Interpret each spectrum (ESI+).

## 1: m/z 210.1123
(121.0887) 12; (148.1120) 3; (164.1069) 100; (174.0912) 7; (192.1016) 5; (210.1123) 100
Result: [M+H]+ of C11H15NO3; best candidate, uncertain: 2-(2-hydroxyethylamino)-3-phenylpropanoic acid, O=C(O)C(Cc1ccccc1)NCCO. Likely class: Carboxylic acids and derivatives. (p = 0.64). RT = 1.2 min.
Structure candidates for C11H15NO3 [M+H]+, most likely first: 2-(2-hydroxyethylamino)-3-phenylpropanoic acid, O=C(O)C(Cc1ccccc1)NCCO (0.64); not listed (0.36)
Fragment ions: 164.1069 C10H14NO+; 174.0912 C11H12NO+; 192.1016 C11H14NO2+; 210.1123 C11H16NO3+ (precursor)

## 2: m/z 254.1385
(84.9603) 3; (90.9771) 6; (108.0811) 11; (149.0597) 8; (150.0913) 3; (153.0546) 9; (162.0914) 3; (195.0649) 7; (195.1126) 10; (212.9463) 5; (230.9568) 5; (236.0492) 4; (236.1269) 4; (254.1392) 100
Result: C13H20NO4+; most likely C13H19NO4 as [M+H]+. No structure assigned. (p = 0.74). RT = 1.3 min.
Fragment ions: 108.0811 C7H10N+; 149.0597 C9H9O2+; 150.0913 C9H12NO+; 153.0546 C8H9O3+; 162.0914 C10H12NO+; 195.0649 C10H11O4+; 254.1392 C13H20NO4+ (precursor)

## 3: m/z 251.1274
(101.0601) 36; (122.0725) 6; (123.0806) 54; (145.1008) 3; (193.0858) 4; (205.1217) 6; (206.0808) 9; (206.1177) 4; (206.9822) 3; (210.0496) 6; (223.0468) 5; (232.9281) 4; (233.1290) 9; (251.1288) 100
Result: C14H19O4+; most likely C14H18O4 as [M+H]+. No structure assigned. (p = 0.75). RT = 1.4 min.
Structure candidates for C14H18O4 [M+H]+, most likely first: CC1=C(C)C(=O)C(C(C)(C)CC(=O)O)=C(C)C1=O (0.19); not listed (0.81)
Fragment ions: 101.0601 C5H9O2+; 122.0725 C8H10O+•; 145.1008 C11H13+; 193.0858 C11H13O3+; 205.1217 C13H17O2+; 251.1288 C14H19O4+ (precursor)

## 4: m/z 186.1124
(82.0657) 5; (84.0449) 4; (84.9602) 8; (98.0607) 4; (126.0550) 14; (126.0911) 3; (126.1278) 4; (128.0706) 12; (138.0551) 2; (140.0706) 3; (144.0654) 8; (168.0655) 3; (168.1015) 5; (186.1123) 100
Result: C9H16NO3+; most likely C9H15NO3 as [M+H]+. No structure assigned. (p = 0.84). RT = 1.5 min.
Fragment ions: 82.0657 C5H8N+; 84.0449 C4H6NO+; 98.0607 C5H8NO+; 126.0550 C6H8NO2+; 126.0911 C7H12NO+; 128.0706 C6H10NO2+; 138.0551 C7H8NO2+; 140.0706 C7H10NO2+; 144.0654 C6H10NO3+; 168.1015 C9H14NO2+; 186.1123 C9H16NO3+ (precursor)

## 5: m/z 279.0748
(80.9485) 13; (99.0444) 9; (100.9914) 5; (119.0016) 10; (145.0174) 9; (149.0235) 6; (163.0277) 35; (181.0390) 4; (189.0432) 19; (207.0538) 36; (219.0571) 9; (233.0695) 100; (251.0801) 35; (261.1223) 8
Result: Losses from the precursor: CO to 251.0801, CH2O2 to 233.0695. By mass alone: 99.0444 C5H7O2+. Formula: undetermined. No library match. RT = 1.6 min

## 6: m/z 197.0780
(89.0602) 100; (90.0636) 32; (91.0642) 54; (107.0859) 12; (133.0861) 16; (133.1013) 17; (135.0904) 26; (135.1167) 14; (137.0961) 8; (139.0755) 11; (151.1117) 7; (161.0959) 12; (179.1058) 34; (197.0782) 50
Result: Tentative composition C8H14NaO4+. The call may need more than this one scan. RT = 1.7 min

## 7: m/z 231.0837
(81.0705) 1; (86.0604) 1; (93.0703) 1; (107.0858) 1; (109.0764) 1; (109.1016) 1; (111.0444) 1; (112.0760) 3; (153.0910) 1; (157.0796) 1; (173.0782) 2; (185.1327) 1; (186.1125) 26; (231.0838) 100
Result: Tentative composition C8H16NaO6+. RT = 1.7 min

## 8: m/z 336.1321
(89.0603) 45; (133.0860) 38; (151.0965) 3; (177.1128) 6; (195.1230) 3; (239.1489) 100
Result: [M+NH4]+ of C10H22O9S; best candidate, uncertain: O=S(=O)(O)OCCOCCOCCOCCOCCO. (p = 0.69). RT = 1.8 min.
Structure candidates for C10H22O9S [M+NH4]+, most likely first: O=S(=O)(O)OCCOCCOCCOCCOCCO (0.69); not listed (0.31)
Fragment ions: 89.0603 C4H9O2+; 133.0860 C6H13O3+; 177.1128 C8H17O4+; 239.1489 C10H23O6+

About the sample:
Source given for the study: environmental samples
Acquired on: Q Exactive
Preparation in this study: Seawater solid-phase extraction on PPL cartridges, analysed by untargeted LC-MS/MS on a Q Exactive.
Extract: PPL solid-phase extraction
Material: coastal sea water DOM
Project: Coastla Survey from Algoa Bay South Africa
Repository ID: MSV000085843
